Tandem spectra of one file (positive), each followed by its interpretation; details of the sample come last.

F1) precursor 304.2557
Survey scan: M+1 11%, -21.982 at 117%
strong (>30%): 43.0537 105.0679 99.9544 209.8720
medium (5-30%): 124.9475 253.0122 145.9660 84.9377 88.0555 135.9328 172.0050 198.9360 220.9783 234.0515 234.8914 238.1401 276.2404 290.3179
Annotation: Ion formula probably C18H35NNaO+. Another ion of the same compound would help confirm this. Some main peaks are unassigned, so the spectrum may be mixed. Observed at 24.3 min. Energy setting: 20.

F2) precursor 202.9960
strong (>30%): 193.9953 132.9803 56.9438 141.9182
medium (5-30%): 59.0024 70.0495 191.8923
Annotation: Reads as inorganic or metal-containing ion. Observed at 24.3 min. Energy setting: 20.

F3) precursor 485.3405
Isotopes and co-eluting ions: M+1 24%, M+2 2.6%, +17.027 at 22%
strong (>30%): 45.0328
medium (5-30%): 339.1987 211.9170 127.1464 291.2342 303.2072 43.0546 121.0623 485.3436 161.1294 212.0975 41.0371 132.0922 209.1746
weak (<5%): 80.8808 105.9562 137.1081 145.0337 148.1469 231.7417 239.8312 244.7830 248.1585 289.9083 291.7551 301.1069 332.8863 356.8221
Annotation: Low-mass fragments fit 127.1464 C9H19+, 45.0328 C2H5O+, 43.0546 C3H7+, 41.0371 C3H5+. Observed at 24.2 min. Energy setting: 20.

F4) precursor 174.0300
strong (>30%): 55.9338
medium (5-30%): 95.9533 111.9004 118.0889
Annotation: Reads as inorganic or metal-containing ion. Observed at 24.2 min. Energy setting: 20.

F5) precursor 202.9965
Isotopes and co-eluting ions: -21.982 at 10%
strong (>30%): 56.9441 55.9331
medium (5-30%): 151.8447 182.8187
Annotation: Reads as inorganic or metal-containing ion. Observed at 24.3 min. Energy setting: 20.

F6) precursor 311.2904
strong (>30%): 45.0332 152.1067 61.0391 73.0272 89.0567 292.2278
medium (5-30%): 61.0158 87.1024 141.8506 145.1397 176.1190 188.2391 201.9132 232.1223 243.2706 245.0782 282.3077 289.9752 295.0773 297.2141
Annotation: Low-mass fragments fit 73.0272 C3H5O2+, 45.0332 C2H5O+. The spectrum may be mixed. Observed at 24.3 min. Energy setting: 20.

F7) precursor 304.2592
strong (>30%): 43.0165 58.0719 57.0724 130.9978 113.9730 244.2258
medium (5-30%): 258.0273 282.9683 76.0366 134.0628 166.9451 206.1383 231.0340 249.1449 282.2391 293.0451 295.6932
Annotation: Ion formula C18H35NNaO+; adduct and structure open. Another ion of the same compound would help confirm this. Some main peaks are unassigned, so the spectrum may be mixed. The spectrum may be mixed. Observed at 24.2 min. Energy setting: 20.

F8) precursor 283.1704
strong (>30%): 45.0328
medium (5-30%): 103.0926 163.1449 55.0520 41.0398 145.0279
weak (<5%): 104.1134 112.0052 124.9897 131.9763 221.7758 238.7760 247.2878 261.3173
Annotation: Low-mass fragments fit 45.0328 C2H5O+, 41.0398 C3H5+. The spectrum may be mixed. Observed at 24.3 min. Energy setting: 20.

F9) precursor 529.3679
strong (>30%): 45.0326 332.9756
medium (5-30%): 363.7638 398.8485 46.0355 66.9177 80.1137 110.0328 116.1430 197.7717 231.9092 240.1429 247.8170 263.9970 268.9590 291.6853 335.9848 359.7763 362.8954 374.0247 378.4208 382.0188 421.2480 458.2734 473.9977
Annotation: Low-mass fragments fit 116.1430 C7H18N+, 45.0326 C2H5O+. Observed at 24.2 min. Energy setting: 20.

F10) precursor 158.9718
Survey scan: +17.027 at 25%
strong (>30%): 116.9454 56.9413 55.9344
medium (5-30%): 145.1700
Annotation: Reads as inorganic or metal-containing ion. Observed at 24.2 min. Energy setting: 20.

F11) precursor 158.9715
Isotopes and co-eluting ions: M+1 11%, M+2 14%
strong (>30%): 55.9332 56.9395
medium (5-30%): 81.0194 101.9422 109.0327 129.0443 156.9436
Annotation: Reads as inorganic or metal-containing ion. Observed at 24.3 min. Energy setting: 20.

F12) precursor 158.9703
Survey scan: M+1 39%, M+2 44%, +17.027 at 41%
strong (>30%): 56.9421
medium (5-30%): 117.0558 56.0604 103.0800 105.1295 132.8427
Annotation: Reads as inorganic or metal-containing ion. This scan alone may not settle the call. Observed at 24.3 min. Energy setting: 20.

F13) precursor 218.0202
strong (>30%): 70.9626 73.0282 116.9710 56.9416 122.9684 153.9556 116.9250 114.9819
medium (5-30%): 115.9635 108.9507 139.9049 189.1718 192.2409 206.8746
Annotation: Reads as inorganic or metal-containing ion. Observed at 24.3 min. Energy setting: 20.

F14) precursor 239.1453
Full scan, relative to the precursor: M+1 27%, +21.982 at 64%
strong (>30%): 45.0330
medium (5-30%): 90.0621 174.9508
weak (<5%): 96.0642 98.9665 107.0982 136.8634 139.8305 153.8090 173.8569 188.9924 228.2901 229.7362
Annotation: Likely formula C10H22O6 ([M+H]+, ion C10H23O6+). This scan alone may not settle the call. Observed at 24.3 min. Energy setting: 20.
Fragment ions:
  m/z 45.0330 C2H5O+
Structure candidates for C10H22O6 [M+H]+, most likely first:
  pentaethylene glycol, OCCOCCOCCOCCOCCO: 27%
  something else: 73%

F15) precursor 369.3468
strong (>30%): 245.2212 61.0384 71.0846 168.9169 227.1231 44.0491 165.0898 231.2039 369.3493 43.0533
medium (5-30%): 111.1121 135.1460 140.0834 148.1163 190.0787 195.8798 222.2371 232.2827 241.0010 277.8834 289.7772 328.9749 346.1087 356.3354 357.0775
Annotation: Ranked ion formulas (unconfirmed): C22H45N2O2+ (56% of fragment height). Low-mass fragments fit 71.0846 C5H11+, 44.0491 C2H6N+, 43.0533 C3H7+. Observed at 24.3 min. Energy setting: 20.

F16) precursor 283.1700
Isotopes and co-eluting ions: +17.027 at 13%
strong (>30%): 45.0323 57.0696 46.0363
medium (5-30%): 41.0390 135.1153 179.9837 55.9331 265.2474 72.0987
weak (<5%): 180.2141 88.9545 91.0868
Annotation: Low-mass fragments fit 57.0696 C4H9+, 45.0323 C2H5O+, 41.0390 C3H5+. Observed at 24.3 min. Energy setting: 20.

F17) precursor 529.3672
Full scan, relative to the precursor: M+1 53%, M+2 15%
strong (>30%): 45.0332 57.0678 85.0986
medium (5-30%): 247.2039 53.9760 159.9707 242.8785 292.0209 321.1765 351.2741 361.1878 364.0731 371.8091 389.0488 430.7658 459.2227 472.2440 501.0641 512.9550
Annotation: Low-mass fragments fit 57.0678 C4H9+, 45.0332 C2H5O+. Observed at 24.3 min. Energy setting: 20.

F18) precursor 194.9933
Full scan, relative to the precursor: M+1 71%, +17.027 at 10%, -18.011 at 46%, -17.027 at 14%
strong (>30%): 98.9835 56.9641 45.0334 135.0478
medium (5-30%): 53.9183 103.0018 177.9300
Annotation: Low-mass fragments fit 103.0018 C3H3O4+. Observed at 24.2 min. Energy setting: 20.

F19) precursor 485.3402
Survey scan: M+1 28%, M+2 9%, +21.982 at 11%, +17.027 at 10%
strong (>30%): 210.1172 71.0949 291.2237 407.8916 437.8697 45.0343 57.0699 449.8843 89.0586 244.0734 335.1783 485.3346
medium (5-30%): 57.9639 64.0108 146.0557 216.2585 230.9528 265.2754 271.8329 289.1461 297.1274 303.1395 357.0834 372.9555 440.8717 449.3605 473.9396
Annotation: Mass differences fit HCl to 449.3605. Low-mass fragments fit 89.0586 C4H9O2+, 57.0699 C4H9+, 45.0343 C2H5O+. Possible markers: 89.0586 (polyethylene glycol unit). Observed at 24.2 min. Energy setting: 20.

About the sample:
Species: Homo sapiens
MS platform: Bruker TIMS tof MS
Extract: untreated raw urine
Material: urine
Sample: chromatography: Reversed phase; Bruker Intensity Solo 1.8 C18-2 (2.1 × 100 mm 1.8 μm 90 Å); sample source: Urine; factor: Metabolite peak Area
Title: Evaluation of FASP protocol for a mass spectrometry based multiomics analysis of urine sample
